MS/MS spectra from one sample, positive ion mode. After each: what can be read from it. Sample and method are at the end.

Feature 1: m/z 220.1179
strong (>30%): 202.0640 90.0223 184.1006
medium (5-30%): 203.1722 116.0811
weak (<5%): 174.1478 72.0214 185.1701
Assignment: Tentative composition C9H18NO5+. A better scan would help confirm this. Much of the strong signal is not assigned to this ion. RT 908 s. Energy setting: 35.

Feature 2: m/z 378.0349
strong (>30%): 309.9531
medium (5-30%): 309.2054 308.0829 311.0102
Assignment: Likely inorganic or metal-containing ion. A better scan would help confirm this. RT 909 s. Energy setting: 35.

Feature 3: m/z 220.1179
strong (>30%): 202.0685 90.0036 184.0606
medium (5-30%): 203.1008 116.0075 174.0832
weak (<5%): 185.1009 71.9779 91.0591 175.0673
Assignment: Tentative composition C9H18NO5+. A better scan would help confirm this. Much of the strong signal is not assigned to this ion. RT 909 s. Energy setting: 35.

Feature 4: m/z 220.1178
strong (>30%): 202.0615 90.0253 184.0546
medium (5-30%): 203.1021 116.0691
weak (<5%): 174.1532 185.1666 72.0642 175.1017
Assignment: Tentative composition C9H18NO5+. A better scan would help confirm this. Much of the strong signal is not assigned to this ion. RT 910 s. Energy setting: 35.

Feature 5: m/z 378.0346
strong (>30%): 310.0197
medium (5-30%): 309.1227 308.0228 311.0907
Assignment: Likely inorganic or metal-containing ion. A better scan would help confirm this. RT 910 s. Energy setting: 35.

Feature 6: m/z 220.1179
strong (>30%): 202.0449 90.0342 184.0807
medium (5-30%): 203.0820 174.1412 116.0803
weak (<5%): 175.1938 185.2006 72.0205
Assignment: Tentative composition C9H18NO5+. A better scan would help confirm this. Much of the strong signal is not assigned to this ion. RT 912 s. Energy setting: 35.

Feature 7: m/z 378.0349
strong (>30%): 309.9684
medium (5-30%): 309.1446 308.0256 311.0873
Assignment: Likely inorganic or metal-containing ion. A better scan would help confirm this. RT 912 s. Energy setting: 35.

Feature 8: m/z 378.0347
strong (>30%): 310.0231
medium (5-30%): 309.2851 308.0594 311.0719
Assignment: Likely inorganic or metal-containing ion. A better scan would help confirm this. RT 914 s. Energy setting: 35.

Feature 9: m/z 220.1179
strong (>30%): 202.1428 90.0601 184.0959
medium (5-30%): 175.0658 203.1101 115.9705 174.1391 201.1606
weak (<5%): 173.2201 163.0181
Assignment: Tentative composition C9H18NO5+. A better scan would help confirm this. Much of the strong signal is not assigned to this ion. RT 915 s. Energy setting: 35.

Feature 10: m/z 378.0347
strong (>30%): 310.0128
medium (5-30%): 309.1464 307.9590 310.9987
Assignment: Likely inorganic or metal-containing ion. A better scan would help confirm this. RT 916 s. Energy setting: 35.

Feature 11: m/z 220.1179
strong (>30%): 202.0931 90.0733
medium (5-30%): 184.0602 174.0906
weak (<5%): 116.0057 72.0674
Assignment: Tentative composition C9H18NO5+. A better scan would help confirm this. Much of the strong signal is not assigned to this ion. RT 917 s. Energy setting: 35.

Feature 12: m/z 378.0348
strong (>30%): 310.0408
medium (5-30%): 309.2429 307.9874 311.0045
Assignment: Likely inorganic or metal-containing ion. A better scan would help confirm this. RT 918 s. Energy setting: 35.

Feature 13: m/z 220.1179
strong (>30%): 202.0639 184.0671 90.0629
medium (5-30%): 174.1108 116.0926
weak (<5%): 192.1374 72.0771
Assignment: Tentative composition C9H18NO5+. A better scan would help confirm this. Much of the strong signal is not assigned to this ion. RT 919 s. Energy setting: 35.

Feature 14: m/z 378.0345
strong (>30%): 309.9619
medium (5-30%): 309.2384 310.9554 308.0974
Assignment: Likely inorganic or metal-containing ion. A better scan would help confirm this. RT 920 s. Energy setting: 35.

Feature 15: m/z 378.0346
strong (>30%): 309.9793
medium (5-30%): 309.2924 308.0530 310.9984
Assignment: Likely inorganic or metal-containing ion. A better scan would help confirm this. RT 922 s. Energy setting: 35.

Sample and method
Listed for the study as a whole: Jatropha curcas, blank sample
Mass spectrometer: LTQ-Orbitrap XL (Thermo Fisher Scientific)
Run details: tissue: fruit; isolate: KDRI2022_SE15_JC0001; dev stage: stage 1 (female flower-buds); organism: Jatropha curcas
Project: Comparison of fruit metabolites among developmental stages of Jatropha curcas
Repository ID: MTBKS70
